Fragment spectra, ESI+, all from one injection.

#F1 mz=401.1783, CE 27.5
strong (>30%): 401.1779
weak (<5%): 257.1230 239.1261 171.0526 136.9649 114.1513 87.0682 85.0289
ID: Tentative composition C17H30NaO9+. Estimated probability 0.84.
Peak assignments: 401.1779 C17H30NaO9+ (precursor); 257.1230 C9H21O8+; 239.1261 C11H20NaO4+; 85.0289 C4H5O2+

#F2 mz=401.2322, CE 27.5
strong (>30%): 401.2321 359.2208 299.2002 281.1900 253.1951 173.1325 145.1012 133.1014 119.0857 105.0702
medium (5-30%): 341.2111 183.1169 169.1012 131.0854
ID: Composition C24H33O5+; not identified further. Likely class: Prenol lipids. Estimated probability 1.00.
Peak assignments: 401.2321 C24H33O5+ (precursor); 341.2111 C22H29O3+ (C2H4O2 lost); 299.2002 C20H27O2+; 281.1900 C20H25O+; 253.1951 C19H25+; 183.1169 C14H15+; 173.1325 C13H17+; 169.1012 C13H13+; 145.1012 C11H13+; 133.1014 C10H13+; 131.0854 C10H11+; 119.0857 C9H11+; 105.0702 C8H9+

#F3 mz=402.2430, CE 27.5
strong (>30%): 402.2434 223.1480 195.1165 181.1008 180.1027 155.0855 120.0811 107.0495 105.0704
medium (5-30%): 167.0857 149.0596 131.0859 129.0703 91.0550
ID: C27H32NO2+; most likely C27H31NO2 as [M+H]+. No structure assigned. Estimated probability 0.79.
Peak assignments: 402.2434 C27H32NO2+ (precursor); 223.1480 C17H19+; 195.1165 C15H15+; 181.1008 C14H13+; 180.1027 C10H14NO2+; 167.0857 C13H11+; 155.0855 C12H11+; 149.0596 C9H9O2+; 131.0859 C10H11+; 129.0703 C10H9+; 120.0811 C8H10N+; 107.0495 C7H7O+; 105.0704 C8H9+; 91.0550 C7H7+

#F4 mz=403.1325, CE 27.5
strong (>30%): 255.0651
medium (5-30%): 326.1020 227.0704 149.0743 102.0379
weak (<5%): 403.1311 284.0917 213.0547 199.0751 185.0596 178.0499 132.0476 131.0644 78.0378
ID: Candidate ion formulas, none certain: C20H23N2O5S+ (88% of fragment height). Top candidate: [M+H]+ of C20H22N2O5S. Assuming C20H23N2O5S+: fragment formulas: 326.1020 C18H16NO5+, 255.0651 C15H11O4+, 149.0743 C5H13N2OS+, 102.0379 C4H8NS+.

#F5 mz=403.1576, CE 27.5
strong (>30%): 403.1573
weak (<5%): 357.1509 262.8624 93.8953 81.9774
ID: Composition C16H28NaO10+; not identified further.

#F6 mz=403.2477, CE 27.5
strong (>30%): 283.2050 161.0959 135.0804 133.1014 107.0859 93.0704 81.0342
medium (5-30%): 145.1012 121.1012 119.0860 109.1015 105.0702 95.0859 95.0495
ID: C24H35O5+; most likely C24H34O5 as [M+H]+. No structure assigned. Likely class: Prenol lipids. Estimated probability 0.83.
Peak assignments: 283.2050 C20H27O+; 161.0959 C11H13O+; 145.1012 C11H13+; 135.0804 C9H11O+; 133.1014 C10H13+; 121.1012 C9H13+; 119.0860 C9H11+; 109.1015 C8H13+; 107.0859 C8H11+; 105.0702 C8H9+; 95.0859 C7H11+; 95.0495 C6H7O+; 93.0704 C7H9+; 81.0342 C5H5O+

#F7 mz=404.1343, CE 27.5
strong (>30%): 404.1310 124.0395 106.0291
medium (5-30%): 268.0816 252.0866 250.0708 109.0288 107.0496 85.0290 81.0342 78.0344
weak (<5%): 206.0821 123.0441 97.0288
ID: Low-mass fragments fit 124.0395 C6H6NO2+, 109.0288 C6H5O2+, 107.0496 C7H7O+.

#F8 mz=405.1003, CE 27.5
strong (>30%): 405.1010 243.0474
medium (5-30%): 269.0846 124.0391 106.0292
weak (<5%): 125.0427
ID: Mass differences fit C6H10O5 to 243.0474. Low-mass fragments fit 124.0391 C6H6NO2+.

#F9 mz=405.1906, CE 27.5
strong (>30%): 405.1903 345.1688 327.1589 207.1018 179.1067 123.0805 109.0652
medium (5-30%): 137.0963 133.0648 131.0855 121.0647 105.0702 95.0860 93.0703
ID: C22H29O7+; most likely C22H28O7 as [M+H]+. No structure assigned. Estimated probability 0.78.
Peak assignments: 405.1903 C22H29O7+ (precursor); 327.1589 C20H23O4+ (C2H6O3 lost); 207.1018 C12H15O3+; 179.1067 C11H15O2+; 137.0963 C9H13O+; 133.0648 C9H9O+; 131.0855 C10H11+; 123.0805 C8H11O+; 121.0647 C8H9O+; 109.0652 C7H9O+; 105.0702 C8H9+; 95.0860 C7H11+; 93.0703 C7H9+

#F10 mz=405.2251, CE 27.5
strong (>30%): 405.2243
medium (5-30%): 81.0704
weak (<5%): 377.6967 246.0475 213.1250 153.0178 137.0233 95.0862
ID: Tentative composition C21H34NaO6+. Estimated probability 0.84.
Peak assignments: 405.2243 C21H34NaO6+ (precursor); 213.1250 C13H18NaO+; 153.0178 C7H5O4+; 137.0233 C7H5O3+; 95.0862 C7H11+; 81.0704 C6H9+

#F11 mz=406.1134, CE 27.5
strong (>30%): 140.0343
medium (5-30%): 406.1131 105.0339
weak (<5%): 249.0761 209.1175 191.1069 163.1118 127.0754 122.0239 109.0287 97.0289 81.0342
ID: Tentative composition C19H20NO9+. Estimated probability 0.79.
Peak assignments: 406.1131 C19H20NO9+ (precursor); 140.0343 C6H6NO3+; 105.0339 C7H5O+; 81.0342 C5H5O+

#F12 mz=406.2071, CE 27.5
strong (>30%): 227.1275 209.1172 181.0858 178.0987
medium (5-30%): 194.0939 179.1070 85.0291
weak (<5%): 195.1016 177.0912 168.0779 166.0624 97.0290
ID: Tentatively COc1cc(CCCOC2OC(CO)C(O)C(O)C2O)cc(OC)c1OC or a related isomer (C18H28O9, [M+NH4]+). Likely class: Fatty Acyls. Estimated probability 0.51.
Peak assignments: 227.1275 C12H19O4+; 209.1172 C12H17O3+; 194.0939 C11H14O3+•; 181.0858 C10H13O3+; 179.1070 C11H15O2+; 178.0987 C11H14O2+•; 85.0291 C4H5O2+
Ranked candidates for C18H28O9 [M+NH4]+: COc1cc(CCCOC2OC(CO)C(O)C(O)C2O)cc(OC)c1OC, p=0.51; something else, p=0.49

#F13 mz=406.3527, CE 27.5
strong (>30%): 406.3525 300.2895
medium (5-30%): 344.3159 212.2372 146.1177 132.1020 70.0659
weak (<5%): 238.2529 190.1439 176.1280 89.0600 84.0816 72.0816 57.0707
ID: Tentatively CCCCCCCCCCCCN(CCOCCO)CCOCCOCCO or a related isomer (C22H47NO5, [M+H]+). Likely class: Organonitrogen compounds. Estimated probability 0.70.
Peak assignments: 406.3525 C22H48NO5+ (precursor); 344.3159 C20H42NO3+ (C2H6O2 lost); 300.2895 C18H38NO2+; 212.2372 C14H30N+; 190.1439 C9H20NO3+; 146.1177 C7H16NO2+; 132.1020 C6H14NO2+; 70.0659 C4H8N+; 57.0707 C4H9+
Ranked candidates for C22H47NO5 [M+H]+: CCCCCCCCCCCCN(CCOCCO)CCOCCOCCO, p=0.70; CCCCCCCCCCCCN(CCO)CCOCCOCCOCCO, p=0.03; something else, p=0.27

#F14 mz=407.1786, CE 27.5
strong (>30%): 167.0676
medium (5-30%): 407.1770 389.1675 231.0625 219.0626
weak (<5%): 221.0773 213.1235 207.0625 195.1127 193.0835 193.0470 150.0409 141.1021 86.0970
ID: Mass differences fit H2O to 389.1675. Candidate ion formulas, none certain: C18H28N2NaO7+ (86% of fragment height). Top candidate: [M+Na]+ of C18H28N2O7. Assuming C18H28N2NaO7+: peaks explained: 389.1675 C18H26N2NaO6+, 231.0625 C11H12NaO4+, 219.0626 C10H12NaO4+, 167.0676 C7H12NaO3+, 86.0970 C5H12N+.

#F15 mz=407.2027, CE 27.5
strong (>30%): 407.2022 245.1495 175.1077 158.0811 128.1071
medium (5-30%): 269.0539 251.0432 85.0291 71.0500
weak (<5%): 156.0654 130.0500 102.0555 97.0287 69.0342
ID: Mass differences fit C6H10O5 to 245.1495. Candidate ion formulas, none certain: C17H31N2O9+ (67% of fragment height). Assuming C17H31N2O9+: assigned ions: 245.1495 C11H21N2O4+, 175.1077 C7H15N2O3+, 158.0811 C7H12NO3+, 128.1071 C7H14NO+, 85.0291 C4H5O2+, 71.0500 C4H7O+.

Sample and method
Organism listed for the study: Taxus wallichiana var. chinensis
Mass spectrometer: Q Exactive
Dataset: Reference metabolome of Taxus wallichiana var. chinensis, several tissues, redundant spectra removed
